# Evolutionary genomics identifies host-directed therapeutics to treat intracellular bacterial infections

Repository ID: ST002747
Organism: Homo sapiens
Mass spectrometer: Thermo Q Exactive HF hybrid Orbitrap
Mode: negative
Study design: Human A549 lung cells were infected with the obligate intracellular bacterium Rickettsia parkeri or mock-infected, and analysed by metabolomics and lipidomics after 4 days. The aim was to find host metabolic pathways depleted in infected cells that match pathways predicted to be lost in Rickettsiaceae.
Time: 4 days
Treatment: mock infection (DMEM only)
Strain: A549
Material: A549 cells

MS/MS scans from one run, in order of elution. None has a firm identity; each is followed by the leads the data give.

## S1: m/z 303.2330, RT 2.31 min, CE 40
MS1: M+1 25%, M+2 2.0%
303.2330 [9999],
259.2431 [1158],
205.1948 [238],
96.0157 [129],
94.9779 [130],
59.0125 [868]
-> Ion formula probably C20H31O2-. A better scan would help confirm this.

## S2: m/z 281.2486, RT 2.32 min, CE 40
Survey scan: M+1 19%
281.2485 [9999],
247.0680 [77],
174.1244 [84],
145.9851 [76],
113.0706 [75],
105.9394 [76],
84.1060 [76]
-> Ion formula probably C18H33O2-. A better scan would help confirm this.

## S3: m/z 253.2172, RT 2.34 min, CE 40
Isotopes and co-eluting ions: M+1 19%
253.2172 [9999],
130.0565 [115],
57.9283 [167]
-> Ion formula probably C16H29O2-. A better scan would help confirm this.

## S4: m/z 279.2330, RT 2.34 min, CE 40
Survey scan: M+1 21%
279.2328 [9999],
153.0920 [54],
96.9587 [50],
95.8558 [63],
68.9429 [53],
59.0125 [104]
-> Ion formula C18H31O2-; adduct and structure open. A better scan would help confirm this.

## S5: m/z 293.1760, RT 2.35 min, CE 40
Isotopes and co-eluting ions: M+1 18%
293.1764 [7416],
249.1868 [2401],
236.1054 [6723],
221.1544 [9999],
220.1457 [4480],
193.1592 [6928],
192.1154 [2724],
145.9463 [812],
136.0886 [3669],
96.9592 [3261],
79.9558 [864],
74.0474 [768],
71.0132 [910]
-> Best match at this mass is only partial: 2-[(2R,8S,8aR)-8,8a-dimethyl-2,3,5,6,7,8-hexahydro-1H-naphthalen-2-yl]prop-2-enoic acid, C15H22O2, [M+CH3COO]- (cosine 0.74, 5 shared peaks). Tentative formulas, best first: C17H25O4-, score 0.76. Under C17H25O4-: main product ions: 221.1544 C14H21O2-, 193.1592 C13H21O-, 71.0132 C3H3O2-.

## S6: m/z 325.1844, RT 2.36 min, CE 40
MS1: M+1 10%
325.1845 [9999] C18H29O3S- (precursor),
301.8052 [964],
183.0115 [4650] C8H7O3S-,
182.8226 [638],
159.8611 [530],
91.1204 [633]
-> [M-H]- of C18H30O3S; a weak lead is 4-dodecan-3-ylbenzenesulfonic acid, CCCCCCCCCC(CC)c1ccc(S(=O)(=O)O)cc1 or something close to it. Likely class: Benzene and substituted derivatives. A better scan would help confirm this. Estimated probability 0.50.
Structure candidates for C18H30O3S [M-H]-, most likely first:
  4-dodecan-3-ylbenzenesulfonic acid, CCCCCCCCCC(CC)c1ccc(S(=O)(=O)O)cc1, p=0.22
  Dodecylbenzenesulfonic acid, CCCCCCCCCCCCc1ccc(S(=O)(=O)O)cc1, p=0.07
  4-dodecan-4-ylbenzenesulfonic acid, CCCCCCCCC(CCC)c1ccc(S(=O)(=O)O)cc1, p=0.05
  4-dodecan-6-ylbenzenesulfonic acid, CCCCCCC(CCCCC)c1ccc(S(=O)(=O)O)cc1, p=0.05
  4-dodecan-5-ylbenzenesulfonic acid, CCCCCCCC(CCCC)c1ccc(S(=O)(=O)O)cc1, p=0.05
  none of these, p=0.56

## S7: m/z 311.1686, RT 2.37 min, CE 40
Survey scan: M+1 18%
311.1688 [9999] C17H27O3S- (precursor),
301.8108 [810],
301.7769 [908],
269.1827 [538],
238.0577 [570],
184.8589 [558],
183.0116 [3652] C8H7O3S-
-> Likely formula C17H28O3S ([M-H]-, ion C17H27O3S-). A better scan would help confirm this. Estimated probability 0.93.
Structure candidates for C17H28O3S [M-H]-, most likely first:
  4-undecan-2-ylbenzenesulfonic acid, CCCCCCCCCC(C)c1ccc(S(=O)(=O)O)cc1, p=0.07
  4-undecan-3-ylbenzenesulfonic acid, CCCCCCCCC(CC)c1ccc(S(=O)(=O)O)cc1, p=0.05
  none of these, p=0.88

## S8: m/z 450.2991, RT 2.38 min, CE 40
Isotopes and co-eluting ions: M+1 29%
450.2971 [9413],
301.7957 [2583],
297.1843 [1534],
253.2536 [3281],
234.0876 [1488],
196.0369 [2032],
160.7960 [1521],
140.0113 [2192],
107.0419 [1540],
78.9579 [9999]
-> Ion formula C22H45NO6P-; adduct and structure open. A better scan would help confirm this.

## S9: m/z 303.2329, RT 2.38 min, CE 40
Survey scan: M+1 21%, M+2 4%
303.2330 [9999] C20H31O2- (precursor),
259.2425 [983] C19H31-,
205.1956 [414] C15H25-,
63.0735 [311],
59.0126 [876]
-> Likely formula C20H32O2 ([M-H]-, ion C20H31O2-). Likely class: Fatty Acyls. Estimated probability 0.81.

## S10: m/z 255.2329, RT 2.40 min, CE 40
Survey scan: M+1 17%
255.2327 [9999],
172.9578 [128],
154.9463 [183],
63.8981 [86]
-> Ion formula probably C16H31O2-. A better scan would help confirm this.

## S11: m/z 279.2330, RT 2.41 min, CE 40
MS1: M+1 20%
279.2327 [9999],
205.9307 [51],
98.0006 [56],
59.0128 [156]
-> Ion formula C18H31O2-; adduct and structure open. A better scan would help confirm this.

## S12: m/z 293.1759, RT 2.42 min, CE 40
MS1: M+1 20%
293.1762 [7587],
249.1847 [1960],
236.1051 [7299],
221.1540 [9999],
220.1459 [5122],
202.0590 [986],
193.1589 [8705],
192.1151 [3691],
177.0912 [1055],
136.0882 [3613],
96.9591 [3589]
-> Mass differences fit CO2 to 249.1847.

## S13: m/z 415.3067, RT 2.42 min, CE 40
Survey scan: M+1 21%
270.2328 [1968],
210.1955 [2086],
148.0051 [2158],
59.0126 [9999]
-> Ion formula probably C23H43O6-. A better scan would help confirm this.

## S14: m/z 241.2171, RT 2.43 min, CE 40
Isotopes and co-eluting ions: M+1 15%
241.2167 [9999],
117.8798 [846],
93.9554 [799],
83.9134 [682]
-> Ion formula probably C15H29O2-. A better scan would help confirm this.

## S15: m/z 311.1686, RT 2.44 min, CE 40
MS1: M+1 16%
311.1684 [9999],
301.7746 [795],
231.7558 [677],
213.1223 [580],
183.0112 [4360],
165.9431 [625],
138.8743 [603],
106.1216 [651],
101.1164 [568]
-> Ion formula C17H27O3S-; adduct and structure open. A better scan would help confirm this.

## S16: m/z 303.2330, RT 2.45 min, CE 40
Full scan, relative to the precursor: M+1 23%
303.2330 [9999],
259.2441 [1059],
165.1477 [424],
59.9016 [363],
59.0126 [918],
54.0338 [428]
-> Ion formula C20H31O2-; adduct and structure open. A better scan would help confirm this.

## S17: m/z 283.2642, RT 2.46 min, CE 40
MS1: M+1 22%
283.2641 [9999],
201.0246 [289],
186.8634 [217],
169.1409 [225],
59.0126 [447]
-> Ion formula C18H35O2-; adduct and structure open. A better scan would help confirm this.

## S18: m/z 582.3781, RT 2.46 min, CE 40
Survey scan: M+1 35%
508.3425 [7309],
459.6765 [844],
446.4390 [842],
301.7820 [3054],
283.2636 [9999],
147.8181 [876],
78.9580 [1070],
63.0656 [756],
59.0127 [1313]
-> Ion formula C28H57NO9P-; adduct and structure open. A better scan would help confirm this.

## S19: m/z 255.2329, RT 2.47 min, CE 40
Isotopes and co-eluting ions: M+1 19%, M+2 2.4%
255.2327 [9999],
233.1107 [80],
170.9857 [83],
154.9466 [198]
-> Ion formula probably C16H31O2-. A better scan would help confirm this.

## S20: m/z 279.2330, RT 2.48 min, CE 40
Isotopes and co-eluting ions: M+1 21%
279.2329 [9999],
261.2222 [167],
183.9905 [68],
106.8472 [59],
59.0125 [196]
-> Ion formula probably C18H31O2-.

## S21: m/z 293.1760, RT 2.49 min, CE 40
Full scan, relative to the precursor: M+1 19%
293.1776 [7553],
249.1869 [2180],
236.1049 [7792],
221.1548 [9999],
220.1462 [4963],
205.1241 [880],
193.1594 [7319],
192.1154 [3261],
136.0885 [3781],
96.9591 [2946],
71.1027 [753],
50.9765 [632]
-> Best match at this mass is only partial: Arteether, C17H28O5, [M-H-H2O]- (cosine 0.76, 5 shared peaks). Tentative formulas, best first: C17H25O4-, score 0.87. Under C17H25O4-: peaks explained: 221.1548 C14H21O2-, 205.1241 C13H17O2-, 193.1594 C13H21O-.

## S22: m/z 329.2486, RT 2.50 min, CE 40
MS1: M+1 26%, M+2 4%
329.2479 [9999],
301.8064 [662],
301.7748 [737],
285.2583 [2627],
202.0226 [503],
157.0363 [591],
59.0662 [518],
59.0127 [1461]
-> Ion formula C22H33O2-; adduct and structure open. A better scan would help confirm this.

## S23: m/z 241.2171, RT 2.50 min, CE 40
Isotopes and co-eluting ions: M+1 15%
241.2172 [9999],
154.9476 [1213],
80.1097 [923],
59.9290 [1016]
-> Ion formula probably C15H29O2-. A better scan would help confirm this.

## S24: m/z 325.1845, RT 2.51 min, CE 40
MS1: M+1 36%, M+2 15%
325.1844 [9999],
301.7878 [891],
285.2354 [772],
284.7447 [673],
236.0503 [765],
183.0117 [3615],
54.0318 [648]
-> Ion formula C18H29O3S-; adduct and structure open. A better scan would help confirm this.

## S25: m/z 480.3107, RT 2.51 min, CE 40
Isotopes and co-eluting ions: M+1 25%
480.3083 [3249] C23H47NO7P- (precursor),
342.3164 [943],
301.8082 [1293],
301.7748 [960],
283.2639 [9999] C18H35O2-,
78.9577 [1553]
-> Tentatively the lipid LPE 18:0 (C23H48NO7P, [M-H]-). Estimated probability 0.67.

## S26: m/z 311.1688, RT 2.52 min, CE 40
311.1683 [9999] C17H27O3S- (precursor),
301.8001 [964],
252.9843 [605],
183.0114 [3410] C8H7O3S-
-> Ion formula probably C17H27O3S-. Estimated probability 0.53.
Structure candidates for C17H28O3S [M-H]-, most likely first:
  4-undecan-3-ylbenzenesulfonic acid, CCCCCCCCC(CC)c1ccc(S(=O)(=O)O)cc1, p=0.09
  4-undecylbenzenesulfonic acid, CCCCCCCCCCCc1ccc(S(=O)(=O)O)cc1, p=0.03
  none of these, p=0.88

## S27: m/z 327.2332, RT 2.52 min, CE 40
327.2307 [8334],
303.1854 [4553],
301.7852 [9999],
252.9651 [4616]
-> Ion formula probably C22H31O2-. Much of the strong signal is not assigned to this ion.

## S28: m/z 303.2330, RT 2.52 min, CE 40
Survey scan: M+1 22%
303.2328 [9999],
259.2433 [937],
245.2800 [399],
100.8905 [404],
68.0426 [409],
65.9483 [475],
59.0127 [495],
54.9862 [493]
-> Ion formula probably C20H31O2-. A better scan would help confirm this.

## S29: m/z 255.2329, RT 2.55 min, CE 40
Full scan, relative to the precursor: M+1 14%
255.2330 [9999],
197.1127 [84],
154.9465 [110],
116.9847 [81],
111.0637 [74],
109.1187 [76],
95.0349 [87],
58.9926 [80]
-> Ion formula probably C16H31O2-. A better scan would help confirm this.
